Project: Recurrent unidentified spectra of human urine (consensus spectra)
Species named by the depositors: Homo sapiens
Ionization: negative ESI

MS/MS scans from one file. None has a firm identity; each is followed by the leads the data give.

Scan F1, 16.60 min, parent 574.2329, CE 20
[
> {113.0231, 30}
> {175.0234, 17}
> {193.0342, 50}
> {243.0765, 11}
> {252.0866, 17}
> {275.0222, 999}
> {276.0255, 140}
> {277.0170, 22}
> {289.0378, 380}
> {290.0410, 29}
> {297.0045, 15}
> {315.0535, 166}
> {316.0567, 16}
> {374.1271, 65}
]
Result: Candidate ion formulas, none certain: C29H36NO11- (96% of fragment height).

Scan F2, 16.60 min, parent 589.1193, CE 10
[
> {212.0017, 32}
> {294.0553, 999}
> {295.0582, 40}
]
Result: The ion is C24H25N6O8S2-. This scan alone may not settle the call. Estimated probability 0.96.

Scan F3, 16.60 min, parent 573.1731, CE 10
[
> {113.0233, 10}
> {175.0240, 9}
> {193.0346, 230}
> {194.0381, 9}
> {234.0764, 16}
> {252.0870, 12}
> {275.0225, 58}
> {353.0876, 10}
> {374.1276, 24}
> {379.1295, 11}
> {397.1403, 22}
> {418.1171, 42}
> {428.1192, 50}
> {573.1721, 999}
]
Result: Candidate ion formulas, none certain: C27H29N2O12- (100% of fragment height).

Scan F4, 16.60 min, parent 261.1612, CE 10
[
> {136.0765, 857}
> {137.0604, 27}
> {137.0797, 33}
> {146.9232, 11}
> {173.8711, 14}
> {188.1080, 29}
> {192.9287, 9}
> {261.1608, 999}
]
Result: Candidate ion formulas, none certain: C15H21N2O2- (72% of fragment height). If right, neutral C15H22N2O2, [M-H]-.

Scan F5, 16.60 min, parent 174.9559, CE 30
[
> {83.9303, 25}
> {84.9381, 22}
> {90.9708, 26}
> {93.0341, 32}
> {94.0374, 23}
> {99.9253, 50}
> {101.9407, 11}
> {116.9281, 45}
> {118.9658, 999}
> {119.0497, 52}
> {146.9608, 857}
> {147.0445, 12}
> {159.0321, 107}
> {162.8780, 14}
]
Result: Reads as calcium adduct ion (CaC3H3O6-). Estimated probability 0.89.

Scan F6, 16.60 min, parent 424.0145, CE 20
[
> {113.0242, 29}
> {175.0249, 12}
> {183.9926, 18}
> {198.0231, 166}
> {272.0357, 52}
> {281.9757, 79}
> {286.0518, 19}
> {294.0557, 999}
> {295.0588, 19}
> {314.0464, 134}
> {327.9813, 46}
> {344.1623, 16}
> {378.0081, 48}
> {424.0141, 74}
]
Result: Candidate ion formulas, none certain: C12H16N3O8P2S- (97% of fragment height).

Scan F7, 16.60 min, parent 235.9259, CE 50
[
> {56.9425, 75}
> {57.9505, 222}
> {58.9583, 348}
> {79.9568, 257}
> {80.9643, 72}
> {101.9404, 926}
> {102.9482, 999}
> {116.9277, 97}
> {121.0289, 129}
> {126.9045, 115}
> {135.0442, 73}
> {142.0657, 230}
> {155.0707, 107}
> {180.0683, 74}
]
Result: Likely inorganic or metal-containing ion. Estimated probability 0.80.

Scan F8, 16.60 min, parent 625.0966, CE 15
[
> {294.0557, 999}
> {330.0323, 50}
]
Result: The ion is C24H26ClN6O8S2-. Another ion of the same compound would help confirm this. Estimated probability 0.95.

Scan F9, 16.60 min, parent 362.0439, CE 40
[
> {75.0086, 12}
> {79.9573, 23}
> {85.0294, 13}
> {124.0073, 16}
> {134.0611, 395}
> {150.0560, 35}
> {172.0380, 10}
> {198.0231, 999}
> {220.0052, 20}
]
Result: Candidate ion formulas, none certain: C16H10F2N3O3S- (100% of fragment height).

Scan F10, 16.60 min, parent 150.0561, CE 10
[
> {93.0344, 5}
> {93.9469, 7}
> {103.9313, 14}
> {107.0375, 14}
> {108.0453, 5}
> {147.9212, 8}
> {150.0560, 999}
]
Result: The ion is C8H8NO2-.

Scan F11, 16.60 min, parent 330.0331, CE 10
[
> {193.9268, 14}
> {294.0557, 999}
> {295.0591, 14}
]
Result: [M+Cl]- of C12H13N3O4S, probably Acetyl-sulfamethoxazole, CC(=O)Nc1ccc(S(=O)(=O)Nc2cc(C)on2)cc1. Class: Benzene and substituted derivatives. This scan alone may not settle the call. Estimated probability 0.87.
Chance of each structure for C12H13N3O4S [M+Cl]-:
0.87 Acetyl-sulfamethoxazole, CC(=O)Nc1ccc(S(=O)(=O)Nc2cc(C)on2)cc1
0.13 other
Peak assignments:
294.0557 C12H12N3O4S- loss of HCl

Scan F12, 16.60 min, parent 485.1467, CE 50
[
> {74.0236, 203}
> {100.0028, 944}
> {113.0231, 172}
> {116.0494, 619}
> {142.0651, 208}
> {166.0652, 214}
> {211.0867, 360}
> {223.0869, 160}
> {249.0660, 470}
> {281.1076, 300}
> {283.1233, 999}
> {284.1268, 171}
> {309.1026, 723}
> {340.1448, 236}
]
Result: C26H21N4O6-; most likely C26H22N4O6 as [M-H]-. No structure assigned. Class: Carboxylic acids and derivatives. This scan alone may not settle the call. Estimated probability 0.88.
Peak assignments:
113.0231 C3H3N3O2-•
116.0494 C8H6N-
142.0651 C10H8N-
166.0652 C12H8N-
211.0867 C13H11N2O-
223.0869 C14H11N2O-
249.0660 C15H9N2O2-
281.1076 C20H13N2-
283.1233 C20H15N2-
309.1026 C21H13N2O- loss of C5H8N2O5
340.1448 C22H18N3O- loss of C4H3NO5

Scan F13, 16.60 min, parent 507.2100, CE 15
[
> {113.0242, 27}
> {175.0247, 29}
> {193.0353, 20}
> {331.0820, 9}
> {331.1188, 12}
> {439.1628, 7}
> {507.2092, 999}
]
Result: C22H35O13-; most likely C22H36O13 as [M-H]-. No structure assigned. Estimated probability 0.76.
Peak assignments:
113.0242 C5H5O3-
175.0247 C6H7O6-
193.0353 C6H9O7-
439.1628 C21H27O10- loss of CH8O3
507.2092 C22H35O13- (precursor)

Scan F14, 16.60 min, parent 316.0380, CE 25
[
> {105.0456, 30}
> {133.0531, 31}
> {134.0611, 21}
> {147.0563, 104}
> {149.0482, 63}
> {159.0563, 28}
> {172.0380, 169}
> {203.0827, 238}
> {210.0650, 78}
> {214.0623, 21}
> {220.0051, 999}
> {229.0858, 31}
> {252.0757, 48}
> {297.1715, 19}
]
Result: Not annotated.

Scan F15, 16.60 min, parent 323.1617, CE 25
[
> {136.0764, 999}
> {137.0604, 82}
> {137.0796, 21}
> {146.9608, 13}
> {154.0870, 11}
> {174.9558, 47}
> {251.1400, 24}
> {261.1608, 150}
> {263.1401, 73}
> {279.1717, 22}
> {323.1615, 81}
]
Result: C16H23N2O5-; most likely C16H24N2O5 as [M-H]-. No structure assigned. Estimated probability 0.81.
Peak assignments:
136.0764 C8H10NO- loss of C8H13NO4
137.0604 C8H9O2- loss of C8H14N2O3
261.1608 C15H21N2O2- loss of CH2O3
263.1401 C14H19N2O3- loss of C2H4O2
323.1615 C16H23N2O5- (precursor)

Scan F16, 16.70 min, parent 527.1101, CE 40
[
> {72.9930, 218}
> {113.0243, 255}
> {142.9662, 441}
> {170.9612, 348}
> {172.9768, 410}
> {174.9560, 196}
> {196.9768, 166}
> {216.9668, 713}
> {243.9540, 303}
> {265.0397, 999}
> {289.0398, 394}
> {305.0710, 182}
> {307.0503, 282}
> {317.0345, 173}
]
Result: By mass alone: 113.0243 C5H5O3-, 72.9930 C2HO3-. Commonly read as 113.0243 (hexuronic acid or hexose fragment), though other structures fit.

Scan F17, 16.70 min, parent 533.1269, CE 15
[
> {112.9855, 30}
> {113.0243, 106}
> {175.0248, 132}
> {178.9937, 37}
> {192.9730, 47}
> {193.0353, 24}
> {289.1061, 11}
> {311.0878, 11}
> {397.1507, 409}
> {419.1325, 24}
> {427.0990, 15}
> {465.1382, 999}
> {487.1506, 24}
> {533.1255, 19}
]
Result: By mass alone: 113.0243 C5H5O3-. Candidate ion formulas, none certain: C21H29N2O10S2- (100% of fragment height).

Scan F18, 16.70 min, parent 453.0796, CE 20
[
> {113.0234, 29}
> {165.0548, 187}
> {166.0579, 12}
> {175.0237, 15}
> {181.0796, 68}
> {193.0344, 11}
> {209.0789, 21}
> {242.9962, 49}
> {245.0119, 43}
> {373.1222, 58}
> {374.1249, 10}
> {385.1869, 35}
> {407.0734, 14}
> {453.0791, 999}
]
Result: Mass differences fit SO3 to 373.1222. Candidate ion formulas, none certain: C19H21N2O7S2- (88% of fragment height).

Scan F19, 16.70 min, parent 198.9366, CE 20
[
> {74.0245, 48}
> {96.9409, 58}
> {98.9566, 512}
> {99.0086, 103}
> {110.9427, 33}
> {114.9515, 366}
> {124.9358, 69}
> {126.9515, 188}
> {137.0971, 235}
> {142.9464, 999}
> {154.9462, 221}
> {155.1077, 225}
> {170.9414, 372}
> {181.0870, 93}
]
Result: Likely inorganic or metal-containing ion. Estimated probability 0.80.

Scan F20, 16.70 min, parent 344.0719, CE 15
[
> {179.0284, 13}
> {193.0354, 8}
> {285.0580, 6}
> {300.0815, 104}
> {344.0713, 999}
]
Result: Ion formula probably C16H14N3O4S-. Estimated probability 0.64.
Chance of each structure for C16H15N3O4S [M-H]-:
0.09 COc1ccc(Nc2nc(C)nc3sc(C(=O)O)c(C)c23)c(O)c1 (in silico)
0.06 Cc1nc(SCC(=O)O)c(C#N)c(-c2ccco2)c1C(=O)N(C)C
0.85 other
Peak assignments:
179.0284 C8H7N2OS- loss of C8H7NO3
300.0815 C15H14N3O2S- loss of CO2
344.0713 C16H14N3O4S- (precursor)

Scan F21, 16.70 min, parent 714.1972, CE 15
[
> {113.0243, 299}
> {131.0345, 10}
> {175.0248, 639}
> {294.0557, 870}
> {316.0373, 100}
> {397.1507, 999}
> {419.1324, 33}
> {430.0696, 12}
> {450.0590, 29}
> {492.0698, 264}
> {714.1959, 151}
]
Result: By mass alone: 113.0243 C5H5O3-. Commonly read as 113.0243 (hexuronic acid or hexose fragment), though other structures fit. Candidate ion formulas, none certain: C41H32NO11- (100% of fragment height).

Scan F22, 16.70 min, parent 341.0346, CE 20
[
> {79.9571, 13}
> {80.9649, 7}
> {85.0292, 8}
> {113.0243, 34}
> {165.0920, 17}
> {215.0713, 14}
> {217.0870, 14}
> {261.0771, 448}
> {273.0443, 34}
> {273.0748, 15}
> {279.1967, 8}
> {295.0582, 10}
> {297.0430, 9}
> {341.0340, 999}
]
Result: Mass differences fit SO3 to 261.0771. Candidate ion formulas, none certain: C14H13O8S- (80% of fragment height). Assuming C14H13O8S-: peaks explained: 261.0771 C14H13O5-, 113.0243 C5H5O3-.

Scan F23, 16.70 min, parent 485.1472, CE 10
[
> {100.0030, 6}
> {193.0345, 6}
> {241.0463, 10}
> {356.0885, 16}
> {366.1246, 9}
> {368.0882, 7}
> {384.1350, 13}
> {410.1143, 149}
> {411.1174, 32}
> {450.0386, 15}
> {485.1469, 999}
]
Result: Tentatively COC(=O)c1ccc2c(C(=Nc3ccc(NC(=O)NCC(=O)O)cc3)c3ccccc3)c(O)[nH]c2c1 (C26H22N4O6, [M-H]-). Estimated probability 0.53.
Chance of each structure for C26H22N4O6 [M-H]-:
0.53 COC(=O)c1ccc2c(C(=Nc3ccc(NC(=O)NCC(=O)O)cc3)c3ccccc3)c(O)[nH]c2c1
0.47 other
Peak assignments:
241.0463 C9H9N2O6-
356.0885 C17H14N3O6- loss of C9H7N
366.1246 C23H16N3O2- loss of C3H5NO4
368.0882 C18H14N3O6- loss of C8H7N
384.1350 C23H18N3O3- loss of C3H3NO3
410.1143 C24H16N3O4- loss of C2H5NO2
485.1469 C26H21N4O6- (precursor)

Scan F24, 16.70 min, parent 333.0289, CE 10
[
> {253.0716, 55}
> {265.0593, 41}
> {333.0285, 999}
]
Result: C12H13O9S-; most likely C12H14O9S as [M-H]-. No structure assigned. This scan alone may not settle the call. Estimated probability 0.92.
Chance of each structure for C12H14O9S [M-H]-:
0.07 O=C(C=Cc1ccc(O)c(O)c1)OCC(CO)OS(=O)(=O)O (in silico)
0.04 O=C(C=Cc1ccc(O)c(O)c1)OCC(O)COS(=O)(=O)O (in silico)
0.89 other
Peak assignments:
253.0716 C12H13O6- loss of SO3
333.0285 C12H13O9S- (precursor)

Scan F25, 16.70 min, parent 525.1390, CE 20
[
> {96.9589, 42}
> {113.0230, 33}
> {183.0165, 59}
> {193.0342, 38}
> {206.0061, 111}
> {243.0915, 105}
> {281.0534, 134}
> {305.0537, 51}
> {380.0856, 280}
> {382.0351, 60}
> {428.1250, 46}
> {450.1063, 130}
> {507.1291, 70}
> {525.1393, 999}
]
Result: Mass differences fit H2O to 507.1291, C2H5NO2 to 450.1063.

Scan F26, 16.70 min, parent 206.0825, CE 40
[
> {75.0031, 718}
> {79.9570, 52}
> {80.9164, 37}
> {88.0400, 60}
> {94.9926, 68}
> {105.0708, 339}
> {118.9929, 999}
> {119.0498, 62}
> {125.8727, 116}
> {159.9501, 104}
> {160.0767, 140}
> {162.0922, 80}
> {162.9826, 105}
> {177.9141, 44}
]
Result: Ion formula probably C11H12NO3-. Much of the strong signal is not assigned to this ion.

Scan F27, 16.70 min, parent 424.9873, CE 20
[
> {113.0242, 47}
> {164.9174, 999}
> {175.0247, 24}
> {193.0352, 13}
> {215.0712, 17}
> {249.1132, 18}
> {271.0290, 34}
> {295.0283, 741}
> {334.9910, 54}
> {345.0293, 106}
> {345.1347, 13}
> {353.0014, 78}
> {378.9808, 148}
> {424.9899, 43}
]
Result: Mass differences fit CH2O2 to 378.9808, SO3 to 345.0293.

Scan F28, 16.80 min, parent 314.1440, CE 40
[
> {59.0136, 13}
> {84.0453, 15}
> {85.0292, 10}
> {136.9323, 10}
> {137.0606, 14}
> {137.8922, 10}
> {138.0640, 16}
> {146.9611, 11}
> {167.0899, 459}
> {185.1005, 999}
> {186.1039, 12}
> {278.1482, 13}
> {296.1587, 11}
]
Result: C15H24NO4S-; most likely C15H25NO4S as [M-H]-. No structure assigned. This scan alone may not settle the call. Estimated probability 0.80.
Peak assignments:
167.0899 C10H15S- loss of C5H9NO4
185.1005 C10H17OS- loss of C5H7NO3

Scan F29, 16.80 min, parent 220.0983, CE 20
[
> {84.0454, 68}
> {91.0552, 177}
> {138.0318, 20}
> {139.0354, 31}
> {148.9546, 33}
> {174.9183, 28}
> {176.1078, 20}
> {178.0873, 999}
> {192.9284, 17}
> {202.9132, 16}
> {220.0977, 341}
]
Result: [M-H]- of C12H15NO3, probably 2-(acetylamino)-4-phenylbutanoic acid, CC(=O)NC(CCc1ccccc1)C(=O)O. Class: Carboxylic acids and derivatives. Estimated probability 0.72.
Chance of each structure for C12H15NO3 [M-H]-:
0.72 2-(acetylamino)-4-phenylbutanoic acid, CC(=O)NC(CCc1ccccc1)C(=O)O
0.28 other
Peak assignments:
84.0454 C4H6NO- loss of C8H8O2
91.0552 C7H7- loss of C5H7NO3
178.0873 C10H12NO2- loss of C2H2O
220.0977 C12H14NO3- (precursor)
